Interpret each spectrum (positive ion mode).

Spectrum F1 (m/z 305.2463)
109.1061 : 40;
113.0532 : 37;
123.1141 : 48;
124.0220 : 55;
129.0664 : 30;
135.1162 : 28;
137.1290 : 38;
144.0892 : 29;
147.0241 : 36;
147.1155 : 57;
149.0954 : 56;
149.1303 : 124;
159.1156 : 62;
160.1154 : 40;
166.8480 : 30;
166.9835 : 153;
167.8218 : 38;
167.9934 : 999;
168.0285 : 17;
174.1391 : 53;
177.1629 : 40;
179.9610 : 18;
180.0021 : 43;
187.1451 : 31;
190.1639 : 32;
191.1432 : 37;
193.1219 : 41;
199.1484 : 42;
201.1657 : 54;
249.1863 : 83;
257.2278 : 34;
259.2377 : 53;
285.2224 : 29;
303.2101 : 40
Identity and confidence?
Best ion formula, uncertain: C20H33O2+. Some main peaks are unassigned, so the spectrum may be mixed. tR 7.4 min.

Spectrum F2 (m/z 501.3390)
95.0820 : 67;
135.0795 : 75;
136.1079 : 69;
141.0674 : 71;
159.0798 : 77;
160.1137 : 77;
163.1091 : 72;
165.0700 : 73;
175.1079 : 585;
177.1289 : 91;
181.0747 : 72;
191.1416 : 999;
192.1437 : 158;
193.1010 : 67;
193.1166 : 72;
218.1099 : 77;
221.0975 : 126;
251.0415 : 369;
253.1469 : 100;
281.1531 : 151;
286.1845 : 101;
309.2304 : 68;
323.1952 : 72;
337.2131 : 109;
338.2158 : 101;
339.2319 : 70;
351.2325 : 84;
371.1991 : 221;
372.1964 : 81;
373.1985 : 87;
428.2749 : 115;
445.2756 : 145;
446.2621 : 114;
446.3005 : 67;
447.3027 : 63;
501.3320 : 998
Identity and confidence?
Precursor loses C4H8 to 445.2756. Candidate ion formulas, none certain: C26H49N2O5S+ (83% of fragment height). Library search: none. tR 8.5 min.

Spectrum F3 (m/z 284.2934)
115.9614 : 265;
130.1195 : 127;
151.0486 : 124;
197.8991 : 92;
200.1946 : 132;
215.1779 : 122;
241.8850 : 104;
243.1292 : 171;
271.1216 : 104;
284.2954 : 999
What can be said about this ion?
Best ion formula, uncertain: C18H38NO+. Some main peaks are unassigned, so the spectrum may be mixed. tR 8.8 min.

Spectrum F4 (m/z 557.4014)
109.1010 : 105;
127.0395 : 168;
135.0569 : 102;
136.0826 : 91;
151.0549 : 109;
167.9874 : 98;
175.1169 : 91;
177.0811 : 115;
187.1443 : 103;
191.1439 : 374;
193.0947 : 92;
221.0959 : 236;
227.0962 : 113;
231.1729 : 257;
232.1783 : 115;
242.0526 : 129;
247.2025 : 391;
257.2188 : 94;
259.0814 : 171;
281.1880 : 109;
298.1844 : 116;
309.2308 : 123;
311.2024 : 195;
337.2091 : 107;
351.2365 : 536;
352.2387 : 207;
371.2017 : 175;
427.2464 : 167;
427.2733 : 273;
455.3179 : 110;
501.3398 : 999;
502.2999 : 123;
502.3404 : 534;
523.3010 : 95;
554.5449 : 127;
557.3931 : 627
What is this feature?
Precursor loses C4H8 to 501.3398. Low-mass fragments fit 109.1010 C8H13+. No confident formula. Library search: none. tR 9.2 min.

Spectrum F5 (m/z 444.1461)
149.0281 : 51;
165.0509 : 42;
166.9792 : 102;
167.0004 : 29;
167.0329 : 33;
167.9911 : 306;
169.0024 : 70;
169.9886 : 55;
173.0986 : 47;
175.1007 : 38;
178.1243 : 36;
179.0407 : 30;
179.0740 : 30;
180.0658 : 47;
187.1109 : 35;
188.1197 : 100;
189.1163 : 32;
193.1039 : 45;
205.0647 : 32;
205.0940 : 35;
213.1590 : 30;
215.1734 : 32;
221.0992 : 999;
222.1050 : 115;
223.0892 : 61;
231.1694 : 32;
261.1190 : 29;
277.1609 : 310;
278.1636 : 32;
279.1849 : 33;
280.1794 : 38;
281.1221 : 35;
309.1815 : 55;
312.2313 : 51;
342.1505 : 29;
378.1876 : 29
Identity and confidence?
Candidate ion formulas, none certain: C23H26NO6S+ (89% of fragment height). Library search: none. tR 9.2 min.

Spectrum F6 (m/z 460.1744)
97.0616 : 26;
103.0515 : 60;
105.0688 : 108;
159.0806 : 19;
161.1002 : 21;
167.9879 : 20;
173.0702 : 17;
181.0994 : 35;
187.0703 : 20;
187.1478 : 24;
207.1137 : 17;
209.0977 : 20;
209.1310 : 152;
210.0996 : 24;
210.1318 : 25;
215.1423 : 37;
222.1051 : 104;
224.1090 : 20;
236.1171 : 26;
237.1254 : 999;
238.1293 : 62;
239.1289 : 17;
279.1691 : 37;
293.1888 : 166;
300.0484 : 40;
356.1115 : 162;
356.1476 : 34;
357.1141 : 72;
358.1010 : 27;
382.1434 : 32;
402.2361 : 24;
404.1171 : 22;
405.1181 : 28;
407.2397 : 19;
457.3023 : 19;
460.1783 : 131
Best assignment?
Candidate ion formulas, none certain: C27H26NO6+ (89% of fragment height). Assuming C27H26NO6+: peaks explained: 356.1115 C19H18NO6+, 300.0484 C15H10NO6+, 237.1254 C17H17O+, 209.1310 C16H17+, 105.0688 C8H9+. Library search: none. tR 8.0 min.

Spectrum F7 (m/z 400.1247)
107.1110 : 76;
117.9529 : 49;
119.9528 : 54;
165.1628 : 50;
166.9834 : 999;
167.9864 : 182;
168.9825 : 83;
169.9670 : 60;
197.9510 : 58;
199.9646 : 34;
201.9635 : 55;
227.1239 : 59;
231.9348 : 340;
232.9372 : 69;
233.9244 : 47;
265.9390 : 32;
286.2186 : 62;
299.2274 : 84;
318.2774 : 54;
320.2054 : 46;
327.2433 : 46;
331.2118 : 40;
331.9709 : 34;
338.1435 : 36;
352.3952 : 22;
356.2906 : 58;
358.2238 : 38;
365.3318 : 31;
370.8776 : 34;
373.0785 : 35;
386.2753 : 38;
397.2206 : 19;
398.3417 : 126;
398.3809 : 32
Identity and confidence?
Candidate ion formulas, none certain: C18H26NO5S2+ (55% of fragment height). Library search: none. tR 9.1 min.

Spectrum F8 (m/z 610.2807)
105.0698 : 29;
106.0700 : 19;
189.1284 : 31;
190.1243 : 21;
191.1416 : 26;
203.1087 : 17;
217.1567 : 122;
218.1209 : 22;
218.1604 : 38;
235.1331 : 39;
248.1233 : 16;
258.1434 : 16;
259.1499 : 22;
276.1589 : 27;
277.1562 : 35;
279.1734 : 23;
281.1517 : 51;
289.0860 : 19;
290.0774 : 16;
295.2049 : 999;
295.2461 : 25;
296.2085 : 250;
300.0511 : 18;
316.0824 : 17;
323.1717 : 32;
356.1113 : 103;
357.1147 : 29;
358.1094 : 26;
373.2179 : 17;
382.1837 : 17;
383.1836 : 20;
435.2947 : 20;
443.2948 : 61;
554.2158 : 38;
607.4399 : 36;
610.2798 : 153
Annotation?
Candidate ion formulas, none certain: C37H40NO7+ (89% of fragment height). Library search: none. tR 8.6 min.

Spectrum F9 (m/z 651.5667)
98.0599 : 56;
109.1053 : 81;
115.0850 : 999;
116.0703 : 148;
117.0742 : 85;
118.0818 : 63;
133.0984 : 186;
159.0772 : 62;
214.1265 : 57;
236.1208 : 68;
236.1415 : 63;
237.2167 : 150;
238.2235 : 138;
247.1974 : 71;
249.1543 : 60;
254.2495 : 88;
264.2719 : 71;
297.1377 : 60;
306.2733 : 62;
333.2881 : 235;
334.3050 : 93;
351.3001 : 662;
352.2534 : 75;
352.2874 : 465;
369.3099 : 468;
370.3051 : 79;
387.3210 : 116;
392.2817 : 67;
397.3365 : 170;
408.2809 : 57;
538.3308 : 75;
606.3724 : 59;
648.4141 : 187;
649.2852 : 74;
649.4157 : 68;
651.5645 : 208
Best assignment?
Best ion formula, uncertain: C39H75N2O5+. Estimated probability 0.58. tR 8.6 min.
Fragment ions: 651.5645 = C39H75N2O5+ precursor; 387.3210 = C21H43N2O4+; 369.3099 = C21H41N2O3+; 351.3001 = C21H39N2O2+; 333.2881 = C21H37N2O+; 236.1415 = C17H18N+; 159.0772 = C6H11N2O3+; 116.0703 = C5H10NO2+; 115.0850 = C5H11N2O+; 98.0599 = C5H8NO+
Possible structures for C39H74N2O5 [M+H]+ (probability): CCCCCCCCC=CCCCCCCCC(=O)OC(CCCCCCCC)CCCCCCC(=O)NC(CCCN)C(=O)O (0.14); CCCCCCC=CCCCCCCCC(=O)OC(CCCCCCCCC)CCCCCCCC(=O)NC(CCCN)C(=O)O (0.07); other (0.79)

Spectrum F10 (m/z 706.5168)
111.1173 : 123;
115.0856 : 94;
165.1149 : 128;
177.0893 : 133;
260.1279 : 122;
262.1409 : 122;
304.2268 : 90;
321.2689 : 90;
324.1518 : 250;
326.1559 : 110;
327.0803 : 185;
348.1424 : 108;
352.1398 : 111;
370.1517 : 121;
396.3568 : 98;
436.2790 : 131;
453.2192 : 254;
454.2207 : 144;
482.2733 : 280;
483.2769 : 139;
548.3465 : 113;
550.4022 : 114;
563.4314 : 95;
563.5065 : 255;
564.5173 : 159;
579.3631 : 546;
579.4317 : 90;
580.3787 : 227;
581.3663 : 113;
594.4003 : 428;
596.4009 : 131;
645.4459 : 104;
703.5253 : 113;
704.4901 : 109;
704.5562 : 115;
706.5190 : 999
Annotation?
Low-mass fragments fit 115.0856 C5H11N2O+, 111.1173 C8H15+. No confident formula. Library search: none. tR 9.2 min.

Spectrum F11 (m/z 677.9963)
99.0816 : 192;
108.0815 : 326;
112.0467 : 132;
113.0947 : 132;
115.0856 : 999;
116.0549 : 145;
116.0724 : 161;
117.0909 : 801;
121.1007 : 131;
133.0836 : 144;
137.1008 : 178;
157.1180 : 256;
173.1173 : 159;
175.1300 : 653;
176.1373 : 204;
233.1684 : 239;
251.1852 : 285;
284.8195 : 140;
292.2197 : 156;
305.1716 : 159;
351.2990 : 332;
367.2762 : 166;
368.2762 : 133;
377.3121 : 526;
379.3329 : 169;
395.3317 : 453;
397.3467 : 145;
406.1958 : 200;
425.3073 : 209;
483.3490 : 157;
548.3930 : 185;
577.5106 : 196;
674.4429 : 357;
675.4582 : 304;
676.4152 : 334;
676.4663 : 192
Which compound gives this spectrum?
Low-mass fragments fit 121.1007 C9H13+, 115.0856 C5H11N2O+, 108.0815 C7H10N+, 99.0816 C6H11O+. No confident formula. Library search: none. tR 8.3 min.

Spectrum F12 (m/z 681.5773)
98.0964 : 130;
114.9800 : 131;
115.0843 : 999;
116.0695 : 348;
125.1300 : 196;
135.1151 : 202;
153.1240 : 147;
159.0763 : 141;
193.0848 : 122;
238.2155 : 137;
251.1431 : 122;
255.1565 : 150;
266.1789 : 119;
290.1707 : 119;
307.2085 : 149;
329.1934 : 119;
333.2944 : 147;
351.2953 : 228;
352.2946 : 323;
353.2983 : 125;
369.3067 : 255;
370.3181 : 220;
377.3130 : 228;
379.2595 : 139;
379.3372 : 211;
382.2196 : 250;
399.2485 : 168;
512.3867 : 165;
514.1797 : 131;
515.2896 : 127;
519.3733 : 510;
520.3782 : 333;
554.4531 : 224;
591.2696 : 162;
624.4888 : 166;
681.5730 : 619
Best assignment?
Best ion formula, uncertain: C40H77N2O6+. tR 8.9 min.

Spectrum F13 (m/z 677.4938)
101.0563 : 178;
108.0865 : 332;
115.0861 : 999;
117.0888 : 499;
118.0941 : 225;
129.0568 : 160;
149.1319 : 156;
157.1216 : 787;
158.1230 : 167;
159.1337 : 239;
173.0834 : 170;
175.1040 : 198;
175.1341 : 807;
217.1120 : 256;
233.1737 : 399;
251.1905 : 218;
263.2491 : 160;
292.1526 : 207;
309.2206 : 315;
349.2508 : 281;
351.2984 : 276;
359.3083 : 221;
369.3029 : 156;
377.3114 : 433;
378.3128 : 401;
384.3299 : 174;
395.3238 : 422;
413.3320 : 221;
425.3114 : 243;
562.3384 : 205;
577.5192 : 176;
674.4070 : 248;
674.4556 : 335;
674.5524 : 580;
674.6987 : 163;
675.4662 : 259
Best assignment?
Low-mass fragments fit 149.1319 C11H17+, 115.0861 C5H11N2O+. No confident formula. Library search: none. tR 8.3 min.

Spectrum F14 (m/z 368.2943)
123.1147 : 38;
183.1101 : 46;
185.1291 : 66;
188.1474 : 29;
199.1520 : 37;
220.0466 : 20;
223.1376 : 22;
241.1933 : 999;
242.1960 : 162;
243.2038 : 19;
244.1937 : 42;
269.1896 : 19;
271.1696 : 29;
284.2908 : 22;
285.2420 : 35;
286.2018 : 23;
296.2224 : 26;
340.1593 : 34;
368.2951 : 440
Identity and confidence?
Best ion formula, uncertain: C23H39NNaO+. This ion alone may not settle the call. Estimated probability 0.70. tR 7.9 min.

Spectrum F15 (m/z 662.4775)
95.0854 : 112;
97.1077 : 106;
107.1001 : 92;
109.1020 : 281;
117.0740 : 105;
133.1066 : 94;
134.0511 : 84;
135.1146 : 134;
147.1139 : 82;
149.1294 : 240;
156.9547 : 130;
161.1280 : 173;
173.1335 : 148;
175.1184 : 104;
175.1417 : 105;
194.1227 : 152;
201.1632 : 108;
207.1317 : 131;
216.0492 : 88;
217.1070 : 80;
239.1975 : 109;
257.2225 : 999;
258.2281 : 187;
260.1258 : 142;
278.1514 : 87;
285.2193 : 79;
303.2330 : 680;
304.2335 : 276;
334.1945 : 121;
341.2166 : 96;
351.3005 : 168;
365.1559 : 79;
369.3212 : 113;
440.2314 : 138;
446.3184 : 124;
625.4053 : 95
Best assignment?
Low-mass fragments fit 109.1020 C8H13+, 95.0854 C7H11+. No confident formula. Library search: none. tR 9.2 min.

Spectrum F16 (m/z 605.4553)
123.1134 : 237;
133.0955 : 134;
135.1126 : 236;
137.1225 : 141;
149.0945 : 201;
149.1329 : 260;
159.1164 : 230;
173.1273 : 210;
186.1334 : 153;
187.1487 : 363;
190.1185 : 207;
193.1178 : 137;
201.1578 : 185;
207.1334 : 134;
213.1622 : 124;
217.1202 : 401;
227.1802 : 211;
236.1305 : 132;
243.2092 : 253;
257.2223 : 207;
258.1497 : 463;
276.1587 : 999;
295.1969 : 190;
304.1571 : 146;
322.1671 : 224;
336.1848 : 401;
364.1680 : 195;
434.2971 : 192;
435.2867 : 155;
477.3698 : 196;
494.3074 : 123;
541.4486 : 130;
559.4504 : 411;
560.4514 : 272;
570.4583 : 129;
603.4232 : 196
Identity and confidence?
Best ion formula, uncertain: C40H61O4+. A better scan would help confirm this. Some main peaks are unassigned, so the spectrum may be mixed. tR 8.5 min.

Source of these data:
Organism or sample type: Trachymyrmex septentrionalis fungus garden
Acquired on: maXis
Study design: Fungus gardens of the ant Trachymyrmex septentrionalis were extracted and profiled by LC-MS/MS for metabolomics. Samples are numbered fungus garden extracts with no explicit treatment groups, alongside methanol blanks and standard mixes.
Sample metadata: extract: DCM:MeOH 2:1; material: fungus garden; method: C18 UHPLC, maXis Q-TOF ESI
Data set: 20180213 NSF FGA metadata MassIVE
